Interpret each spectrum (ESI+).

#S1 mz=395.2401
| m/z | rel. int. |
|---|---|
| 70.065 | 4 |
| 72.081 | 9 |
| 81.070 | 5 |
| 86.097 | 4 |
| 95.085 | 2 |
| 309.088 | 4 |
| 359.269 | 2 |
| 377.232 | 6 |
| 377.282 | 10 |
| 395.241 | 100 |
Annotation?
By mass alone: 95.085 C7H11+, 86.097 C5H12N+, 81.070 C6H9+, 72.081 C4H10N+, 70.065 C4H8N+. Commonly read as 86.097 (leucine or isoleucine immonium), 70.065 (proline immonium), though other structures fit. No confident formula. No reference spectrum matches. RT = 236 s

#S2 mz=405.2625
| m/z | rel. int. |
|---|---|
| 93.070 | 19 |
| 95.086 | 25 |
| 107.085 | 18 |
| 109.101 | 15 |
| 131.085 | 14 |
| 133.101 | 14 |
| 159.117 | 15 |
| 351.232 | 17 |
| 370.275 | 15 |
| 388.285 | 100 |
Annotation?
C24H37O5+; most likely C24H36O5 as [M+H]+. No structure assigned. Likely class: Steroids and steroid derivatives. RT = 230 s.
Annotated peaks: 351.232 C24H31O2+; 159.117 C12H15+; 133.101 C10H13+; 131.085 C10H11+; 109.101 C8H13+; 107.085 C8H11+; 95.086 C7H11+; 93.070 C7H9+

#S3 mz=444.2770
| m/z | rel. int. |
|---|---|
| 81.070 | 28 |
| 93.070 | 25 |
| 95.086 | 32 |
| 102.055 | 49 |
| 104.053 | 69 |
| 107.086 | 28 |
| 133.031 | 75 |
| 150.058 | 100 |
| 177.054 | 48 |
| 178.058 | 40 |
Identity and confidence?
Formula candidates: C23H42NO5S+ 0.66. If C23H42NO5S+: peaks explained: 177.054 C10H9O3+, 150.058 C5H12NO2S+, 133.031 C5H9O2S+, 107.086 C8H11+, 104.053 C4H10NS+, 102.055 C4H8NO2+, 95.086 C7H11+, 93.070 C7H9+, 81.070 C6H9+. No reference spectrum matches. RT = 231 s

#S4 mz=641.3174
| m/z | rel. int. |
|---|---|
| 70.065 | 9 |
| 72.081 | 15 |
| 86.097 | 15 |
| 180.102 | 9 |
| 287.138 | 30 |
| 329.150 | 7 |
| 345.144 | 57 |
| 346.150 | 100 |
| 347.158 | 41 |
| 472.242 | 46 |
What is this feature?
By mass alone: 86.097 C5H12N+, 72.081 C4H10N+, 70.065 C4H8N+. Commonly read as 86.097 (leucine or isoleucine immonium), though other structures fit. No confident formula. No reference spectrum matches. RT = 229 s

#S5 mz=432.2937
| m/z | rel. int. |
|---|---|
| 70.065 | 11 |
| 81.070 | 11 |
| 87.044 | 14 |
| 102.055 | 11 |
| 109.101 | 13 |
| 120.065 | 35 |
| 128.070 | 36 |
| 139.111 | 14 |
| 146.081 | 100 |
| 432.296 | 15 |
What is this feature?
By mass alone: 146.081 C6H12NO3+, 139.111 C9H15O+, 128.070 C6H10NO2+, 120.065 C4H10NO3+, 109.101 C8H13+, 102.055 C4H8NO2+, 87.044 C4H7O2+, 81.070 C6H9+, 70.065 C4H8N+. Formula candidates: C22H42NO7+ 0.43. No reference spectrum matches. RT = 236 s

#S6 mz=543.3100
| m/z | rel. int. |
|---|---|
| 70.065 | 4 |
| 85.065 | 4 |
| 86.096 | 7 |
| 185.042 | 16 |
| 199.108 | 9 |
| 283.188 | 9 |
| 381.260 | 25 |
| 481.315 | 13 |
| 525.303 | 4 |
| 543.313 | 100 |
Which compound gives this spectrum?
By mass alone: 86.096 C5H12N+, 85.065 C5H9O+, 70.065 C4H8N+. Commonly read as 86.096 (leucine or isoleucine immonium), though other structures fit. Formula candidates: C27H47N2O7S+ 0.32. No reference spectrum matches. RT = 233 s

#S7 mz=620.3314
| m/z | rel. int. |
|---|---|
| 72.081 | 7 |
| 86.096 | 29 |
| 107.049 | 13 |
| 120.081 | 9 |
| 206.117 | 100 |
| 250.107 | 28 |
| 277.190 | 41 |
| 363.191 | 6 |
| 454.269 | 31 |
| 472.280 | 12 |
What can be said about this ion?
By mass alone: 120.081 C8H10N+, 107.049 C7H7O+, 86.096 C5H12N+, 72.081 C4H10N+. Commonly read as 86.096 (leucine or isoleucine immonium), though other structures fit. Formula candidates: C33H47N3NaO7+ 0.19. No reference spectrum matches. RT = 235 s

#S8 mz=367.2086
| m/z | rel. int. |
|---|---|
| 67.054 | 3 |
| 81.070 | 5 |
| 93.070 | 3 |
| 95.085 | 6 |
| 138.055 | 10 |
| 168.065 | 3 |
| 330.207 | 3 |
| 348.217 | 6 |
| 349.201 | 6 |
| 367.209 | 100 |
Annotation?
By mass alone: 138.055 C7H8NO2+, 95.085 C7H11+, 93.070 C7H9+, 81.070 C6H9+, 67.054 C5H7+. No confident formula. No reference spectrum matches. RT = 236 s

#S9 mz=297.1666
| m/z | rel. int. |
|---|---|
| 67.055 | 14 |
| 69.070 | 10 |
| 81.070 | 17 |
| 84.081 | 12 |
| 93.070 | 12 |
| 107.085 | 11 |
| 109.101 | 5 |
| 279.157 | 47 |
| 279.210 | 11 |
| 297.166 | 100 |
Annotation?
Precursor loses H2O to 279.157. By mass alone: 109.101 C8H13+, 107.085 C8H11+, 93.070 C7H9+, 84.081 C5H10N+, 81.070 C6H9+, 69.070 C5H9+, 67.055 C5H7+. Commonly read as 84.081 (lysine or pipecolate immonium), though other structures fit. No confident formula. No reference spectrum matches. RT = 226 s

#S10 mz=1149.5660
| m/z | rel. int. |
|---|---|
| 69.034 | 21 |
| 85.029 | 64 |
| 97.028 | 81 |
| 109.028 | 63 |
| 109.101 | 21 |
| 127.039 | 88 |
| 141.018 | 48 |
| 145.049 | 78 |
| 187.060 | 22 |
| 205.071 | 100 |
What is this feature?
[M+H]+ of C55H88O25; a weak lead is CC(=O)OC1CC(C)(C)CC2C3=CCC4C5(C)CCC(OC6OC(C(=O)O)C(O)C(OC7OCC(O)C(O)C7OC7OC(CO)C(O)C(O)C7O)C6OC6OC(CO)C(O)C(O)C6O)C(C)(C)C5CCC4(C)C3(C)CC(O)C12CO or something close to it. RT = 228 s.
Annotated peaks: 205.071 C8H13O6+; 187.060 C8H11O5+; 145.049 C6H9O4+; 141.018 C6H5O4+; 127.039 C6H7O3+; 109.101 C8H13+; 109.028 C6H5O2+; 97.028 C5H5O2+; 85.029 C4H5O2+; 69.034 C4H5O+

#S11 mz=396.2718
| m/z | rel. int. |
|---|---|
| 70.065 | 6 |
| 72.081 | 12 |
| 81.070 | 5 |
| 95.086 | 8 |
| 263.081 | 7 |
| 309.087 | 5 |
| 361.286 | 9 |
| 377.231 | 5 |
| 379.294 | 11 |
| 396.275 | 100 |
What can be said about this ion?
Ion formula probably C22H38NO5+. RT = 235 s.
Annotated peaks: 396.275 C22H38NO5+ (precursor); 95.086 C7H11+; 81.070 C6H9+; 72.081 C4H10N+; 70.065 C4H8N+

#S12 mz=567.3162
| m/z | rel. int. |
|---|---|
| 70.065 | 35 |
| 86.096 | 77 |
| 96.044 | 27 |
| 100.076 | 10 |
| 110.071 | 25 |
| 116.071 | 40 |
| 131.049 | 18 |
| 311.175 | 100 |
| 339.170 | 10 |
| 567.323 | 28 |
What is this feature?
By mass alone: 116.071 C5H10NO2+, 110.071 C5H8N3+, 100.076 C5H10NO+, 96.044 C5H6NO+, 86.096 C5H12N+, 70.065 C4H8N+. Commonly read as 110.071 (histidine immonium), 70.065 (proline immonium), though other structures fit. Formula candidates: C31H43N4O6+ 0.13. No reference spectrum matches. RT = 237 s

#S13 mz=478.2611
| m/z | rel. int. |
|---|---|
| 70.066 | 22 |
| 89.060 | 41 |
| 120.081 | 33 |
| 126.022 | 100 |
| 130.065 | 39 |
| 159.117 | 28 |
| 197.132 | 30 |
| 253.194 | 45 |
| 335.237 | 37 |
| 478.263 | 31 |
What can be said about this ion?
Ion formula probably C26H40NO5S+. Likely class: Steroids and steroid derivatives. RT = 231 s.
Annotated peaks: 478.263 C26H40NO5S+ (precursor); 335.237 C24H31O+; 253.194 C19H25+; 197.132 C15H17+; 159.117 C12H15+; 130.065 C9H8N+; 126.022 C2H8NO3S+; 120.081 C8H10N+; 70.066 C4H8N+

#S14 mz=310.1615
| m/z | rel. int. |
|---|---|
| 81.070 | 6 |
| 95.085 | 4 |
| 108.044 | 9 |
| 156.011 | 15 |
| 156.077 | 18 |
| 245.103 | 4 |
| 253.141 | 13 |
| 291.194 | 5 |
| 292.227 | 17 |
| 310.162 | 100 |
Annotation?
By mass alone: 108.044 C6H6NO+, 95.085 C7H11+, 81.070 C6H9+. No confident formula. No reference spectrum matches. RT = 226 s

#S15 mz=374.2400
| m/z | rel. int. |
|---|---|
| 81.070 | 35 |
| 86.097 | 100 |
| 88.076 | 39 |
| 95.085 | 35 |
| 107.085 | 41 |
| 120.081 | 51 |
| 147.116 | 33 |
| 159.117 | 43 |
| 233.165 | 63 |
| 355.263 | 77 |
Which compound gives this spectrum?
By mass alone: 159.117 C12H15+, 147.116 C11H15+, 120.081 C8H10N+, 107.085 C8H11+, 95.085 C7H11+, 88.076 C4H10NO+, 86.097 C5H12N+, 81.070 C6H9+. Commonly read as 120.081 (phenylalanine immonium), 86.097 (leucine or isoleucine immonium), though other structures fit. No confident formula. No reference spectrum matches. RT = 234 s

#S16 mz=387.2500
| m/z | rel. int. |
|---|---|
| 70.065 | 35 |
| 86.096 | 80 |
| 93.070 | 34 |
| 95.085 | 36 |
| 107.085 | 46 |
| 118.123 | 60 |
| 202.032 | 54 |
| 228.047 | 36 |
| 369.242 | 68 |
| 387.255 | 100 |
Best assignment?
By mass alone: 118.123 C6H16NO+, 107.085 C8H11+, 95.085 C7H11+, 93.070 C7H9+, 86.096 C5H12N+, 70.065 C4H8N+. Commonly read as 86.096 (leucine or isoleucine immonium), 70.065 (proline immonium), though other structures fit. No confident formula. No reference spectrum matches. RT = 230 s

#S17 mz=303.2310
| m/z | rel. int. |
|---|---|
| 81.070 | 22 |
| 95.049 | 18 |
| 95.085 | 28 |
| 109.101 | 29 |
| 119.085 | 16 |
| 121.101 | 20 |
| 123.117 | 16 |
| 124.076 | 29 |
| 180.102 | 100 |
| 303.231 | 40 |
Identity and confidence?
By mass alone: 123.117 C9H15+, 121.101 C9H13+, 119.085 C9H11+, 109.101 C8H13+, 95.085 C7H11+, 95.049 C6H7O+, 81.070 C6H9+. No confident formula. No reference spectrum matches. RT = 229 s

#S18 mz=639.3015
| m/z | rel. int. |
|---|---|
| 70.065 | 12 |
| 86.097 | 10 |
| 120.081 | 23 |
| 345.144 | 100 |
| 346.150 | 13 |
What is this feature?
Ion formula probably C33H43N4O9+. This ion alone may not settle the call. RT = 227 s.
Annotated peaks: 345.144 C18H21N2O5+; 120.081 C8H10N+; 86.097 C5H12N+; 70.065 C4H8N+

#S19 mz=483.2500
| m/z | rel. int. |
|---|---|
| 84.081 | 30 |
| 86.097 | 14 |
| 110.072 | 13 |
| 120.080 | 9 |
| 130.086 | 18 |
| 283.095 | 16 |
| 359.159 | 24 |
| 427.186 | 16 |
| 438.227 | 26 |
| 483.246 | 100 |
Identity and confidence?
By mass alone: 130.086 C6H12NO2+, 120.080 C8H10N+, 110.072 C5H8N3+, 86.097 C5H12N+, 84.081 C5H10N+. Commonly read as 120.080 (phenylalanine immonium), 110.072 (histidine immonium), 86.097 (leucine or isoleucine immonium), though other structures fit. No confident formula. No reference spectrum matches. RT = 226 s

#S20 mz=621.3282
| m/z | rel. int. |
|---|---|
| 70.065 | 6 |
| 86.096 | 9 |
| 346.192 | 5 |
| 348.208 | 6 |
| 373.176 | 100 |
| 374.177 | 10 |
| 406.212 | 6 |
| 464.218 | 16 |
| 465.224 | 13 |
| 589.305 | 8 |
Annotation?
Ion formula probably C34H45N4O7+. RT = 228 s.
Annotated peaks: 465.224 C26H31N3O5+•; 464.218 C26H30N3O5+; 406.212 C24H28N3O3+; 373.176 C20H25N2O5+; 346.192 C22H24N3O+; 86.096 C5H12N+; 70.065 C4H8N+

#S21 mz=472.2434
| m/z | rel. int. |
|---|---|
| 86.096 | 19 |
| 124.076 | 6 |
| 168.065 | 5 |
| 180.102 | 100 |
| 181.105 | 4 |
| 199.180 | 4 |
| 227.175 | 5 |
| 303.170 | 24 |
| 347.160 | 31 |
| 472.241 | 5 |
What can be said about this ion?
By mass alone: 124.076 C7H10NO+, 86.096 C5H12N+. Commonly read as 86.096 (leucine or isoleucine immonium), though other structures fit. Formula candidates: C25H34N3O6+ 0.45. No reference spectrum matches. RT = 230 s

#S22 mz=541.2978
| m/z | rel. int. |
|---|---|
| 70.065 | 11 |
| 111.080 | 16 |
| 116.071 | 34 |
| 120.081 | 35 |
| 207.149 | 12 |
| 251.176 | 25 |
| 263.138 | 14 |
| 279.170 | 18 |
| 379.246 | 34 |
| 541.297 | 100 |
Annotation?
Precursor loses C6H10O5 to 379.246. By mass alone: 120.081 C8H10N+, 116.071 C5H10NO2+, 111.080 C7H11O+, 70.065 C4H8N+. Commonly read as 120.081 (phenylalanine immonium), 70.065 (proline immonium), though other structures fit. No confident formula. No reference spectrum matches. RT = 235 s

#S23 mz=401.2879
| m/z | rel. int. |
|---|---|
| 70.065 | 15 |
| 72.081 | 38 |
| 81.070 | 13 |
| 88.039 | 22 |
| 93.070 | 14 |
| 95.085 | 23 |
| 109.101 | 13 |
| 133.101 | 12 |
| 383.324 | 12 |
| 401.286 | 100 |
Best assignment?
By mass alone: 133.101 C10H13+, 109.101 C8H13+, 95.085 C7H11+, 93.070 C7H9+, 88.039 C3H6NO2+, 81.070 C6H9+, 72.081 C4H10N+, 70.065 C4H8N+. Commonly read as 70.065 (proline immonium), though other structures fit. No confident formula. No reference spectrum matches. RT = 236 s

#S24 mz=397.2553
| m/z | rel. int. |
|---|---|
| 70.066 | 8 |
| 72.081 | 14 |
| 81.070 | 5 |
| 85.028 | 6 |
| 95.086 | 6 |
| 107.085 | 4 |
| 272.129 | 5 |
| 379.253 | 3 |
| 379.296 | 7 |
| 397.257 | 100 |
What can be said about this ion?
By mass alone: 107.085 C8H11+, 95.086 C7H11+, 85.028 C4H5O2+, 81.070 C6H9+, 72.081 C4H10N+, 70.066 C4H8N+. Commonly read as 70.066 (proline immonium), though other structures fit. No confident formula. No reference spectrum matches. RT = 230 s

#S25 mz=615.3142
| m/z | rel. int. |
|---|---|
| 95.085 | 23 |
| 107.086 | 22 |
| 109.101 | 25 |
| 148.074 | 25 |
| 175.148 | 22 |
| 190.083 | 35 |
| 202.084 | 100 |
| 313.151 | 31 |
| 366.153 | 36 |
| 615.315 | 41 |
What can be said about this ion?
C33H44N4NaO6+; most likely C33H44N4O6 as [M+Na]+. No structure assigned. This scan alone may not settle the call. RT = 231 s.
Chance of each structure for C33H44N4O6 [M+Na]+: Urobilinogen, CCC1=C(C)C(Cc2[nH]c(Cc3[nH]c(CC4NC(=O)C(C)=C4CC)c(C)c3CCC(=O)O)c(CCC(=O)O)c2C)NC1=O: 35%; CCC1=C(C)C(Cc2[nH]c(Cc3[nH]c(CC4NC(=O)C(CC)=C4C)c(C)c3CCC(=O)O)c(CCC(=O)O)c2C)NC1=O: 5%; CCC=C(C)C(Cc1[nH]c(C=C2N=C(CC3NC(=O)C(C)=C3CC)C(C)=C2CCC(=O)O)c(CCC(=O)O)c1C)NC=O: 3%; other: 57%
Annotated peaks: 615.315 C33H44N4NaO6+ (precursor); 313.151 C13H21N4O5+; 202.084 C10H13NNaO2+; 190.083 C9H13NNaO2+; 175.148 C13H19+; 148.074 C7H11NNaO+; 109.101 C8H13+; 107.086 C8H11+; 95.085 C7H11+

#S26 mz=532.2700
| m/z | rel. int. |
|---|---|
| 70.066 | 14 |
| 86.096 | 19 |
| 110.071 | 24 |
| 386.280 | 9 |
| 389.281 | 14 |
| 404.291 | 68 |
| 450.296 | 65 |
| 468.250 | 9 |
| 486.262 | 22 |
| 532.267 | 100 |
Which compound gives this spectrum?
By mass alone: 110.071 C5H8N3+, 86.096 C5H12N+, 70.066 C4H8N+. Commonly read as 110.071 (histidine immonium), 86.096 (leucine or isoleucine immonium), 70.066 (proline immonium), though other structures fit. No confident formula. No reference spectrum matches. RT = 231 s

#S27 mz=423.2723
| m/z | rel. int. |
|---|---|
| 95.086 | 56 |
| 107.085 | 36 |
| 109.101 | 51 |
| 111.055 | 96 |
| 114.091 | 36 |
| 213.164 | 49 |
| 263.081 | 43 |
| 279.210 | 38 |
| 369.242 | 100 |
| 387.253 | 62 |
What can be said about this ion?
Ion formula probably C24H39O6+. This ion alone may not settle the call. RT = 239 s.
Annotated peaks: 387.253 C24H35O4+; 369.242 C24H33O3+; 279.210 C21H27+; 213.164 C16H21+; 109.101 C8H13+; 107.085 C8H11+; 95.086 C7H11+

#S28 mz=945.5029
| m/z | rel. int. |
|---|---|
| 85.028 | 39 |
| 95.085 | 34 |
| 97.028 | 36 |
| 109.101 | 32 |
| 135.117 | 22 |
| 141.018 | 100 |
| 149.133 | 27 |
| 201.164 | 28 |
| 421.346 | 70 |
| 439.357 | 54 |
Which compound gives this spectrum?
C47H77O19+; most likely C47H76O19 as [M+H]+. No structure assigned. RT = 231 s.
Chance of each structure for C47H76O19 [M+H]+: Kudzusaponin SA2, CC1(C)CC2C3=CCC4C5(C)CCC(OC6OC(C(=O)O)C(O)C(O)C6OC6OC(CO)C(O)C(O)C6O)C(C)(CO)C5CCC4(C)C3(C)CCC2(C)C(OC2OCC(O)C(O)C2O)C1O: 15%; other: 85%
Annotated peaks: 439.357 C30H47O2+; 421.346 C30H45O+; 201.164 C15H21+; 149.133 C11H17+; 141.018 C6H5O4+; 135.117 C10H15+; 109.101 C8H13+; 97.028 C5H5O2+; 95.085 C7H11+; 85.028 C4H5O2+

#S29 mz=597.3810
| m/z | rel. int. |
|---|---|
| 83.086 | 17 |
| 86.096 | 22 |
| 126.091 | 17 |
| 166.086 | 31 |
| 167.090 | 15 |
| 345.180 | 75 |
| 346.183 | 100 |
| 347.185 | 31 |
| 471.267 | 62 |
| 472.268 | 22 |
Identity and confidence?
By mass alone: 126.091 C7H12NO+, 86.096 C5H12N+, 83.086 C6H11+. No confident formula. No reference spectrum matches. RT = 232 s

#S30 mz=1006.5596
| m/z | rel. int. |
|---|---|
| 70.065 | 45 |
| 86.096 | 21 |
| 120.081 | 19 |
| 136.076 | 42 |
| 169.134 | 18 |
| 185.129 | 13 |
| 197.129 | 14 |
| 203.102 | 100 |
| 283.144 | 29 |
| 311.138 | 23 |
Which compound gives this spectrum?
Ion formula probably C51H76N9O12+. RT = 232 s.
Annotated peaks: 311.138 C18H19N2O3+; 283.144 C17H19N2O2+; 203.102 C8H15N2O4+; 197.129 C10H17N2O2+; 185.129 C9H17N2O2+; 169.134 C9H17N2O+; 136.076 C8H10NO+; 120.081 C8H10N+; 86.096 C5H12N+; 70.065 C4H8N+

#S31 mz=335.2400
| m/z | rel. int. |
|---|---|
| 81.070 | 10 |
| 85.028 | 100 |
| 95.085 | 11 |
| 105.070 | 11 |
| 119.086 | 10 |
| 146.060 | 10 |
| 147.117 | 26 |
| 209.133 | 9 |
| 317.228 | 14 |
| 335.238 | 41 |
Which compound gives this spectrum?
By mass alone: 147.117 C11H15+, 119.086 C9H11+, 105.070 C8H9+, 95.085 C7H11+, 85.028 C4H5O2+, 81.070 C6H9+. No confident formula. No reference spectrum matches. RT = 238 s

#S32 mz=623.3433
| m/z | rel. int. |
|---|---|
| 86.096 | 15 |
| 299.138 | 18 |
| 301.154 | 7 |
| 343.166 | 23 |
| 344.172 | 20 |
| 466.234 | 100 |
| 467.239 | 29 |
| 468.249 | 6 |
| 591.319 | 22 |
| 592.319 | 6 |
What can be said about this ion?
Ion formula probably C34H47N4O7+. RT = 226 s.
Annotated peaks: 591.319 C33H43N4O6+; 468.249 C26H34N3O5+; 466.234 C26H32N3O5+; 344.172 C19H24N2O4+•; 343.166 C19H23N2O4+; 301.154 C17H21N2O3+; 299.138 C17H19N2O3+; 86.096 C5H12N+

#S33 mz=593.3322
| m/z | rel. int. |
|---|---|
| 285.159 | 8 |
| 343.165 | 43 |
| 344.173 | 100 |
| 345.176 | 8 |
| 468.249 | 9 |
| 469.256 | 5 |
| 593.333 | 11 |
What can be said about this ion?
C33H45N4O6+; most likely C33H44N4O6 as [M+H]+. No structure assigned. Likely class: Tetrapyrroles and derivatives. RT = 230 s.
Chance of each structure for C33H44N4O6 [M+H]+: CCC1=C(C)C(Cc2[nH]c(C=C3N=C(CC4NC(=O)C(C)C4CC)C(C)=C3CCC(=O)O)c(CCC(=O)O)c2C)NC1=O (in silico): 16%; other: 84%
Annotated peaks: 593.333 C33H45N4O6+ (precursor); 468.249 C26H34N3O5+; 344.173 C19H24N2O4+•; 343.165 C19H23N2O4+; 285.159 C17H21N2O2+

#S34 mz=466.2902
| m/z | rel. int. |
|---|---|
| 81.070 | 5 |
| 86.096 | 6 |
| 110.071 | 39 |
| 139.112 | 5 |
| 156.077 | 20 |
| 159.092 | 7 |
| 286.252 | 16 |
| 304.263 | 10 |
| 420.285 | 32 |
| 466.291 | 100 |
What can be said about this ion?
Ion formula probably C24H40N3O6+. RT = 232 s.
Annotated peaks: 466.291 C24H40N3O6+ (precursor); 420.285 C23H38N3O4+; 304.263 C20H34NO+; 286.252 C20H32N+; 159.092 C10H11N2+; 156.077 C6H10N3O2+; 139.112 C9H15O+; 110.071 C5H8N3+; 86.096 C5H12N+; 81.070 C6H9+

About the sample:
Species: Homo sapiens
Mass spectrometer: Q Exactive
Preparation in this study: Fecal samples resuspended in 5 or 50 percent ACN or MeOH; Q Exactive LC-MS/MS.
Extract: 50% methanol
Material: feces
Study: Fecal characterization test dataset
Keywords: feces
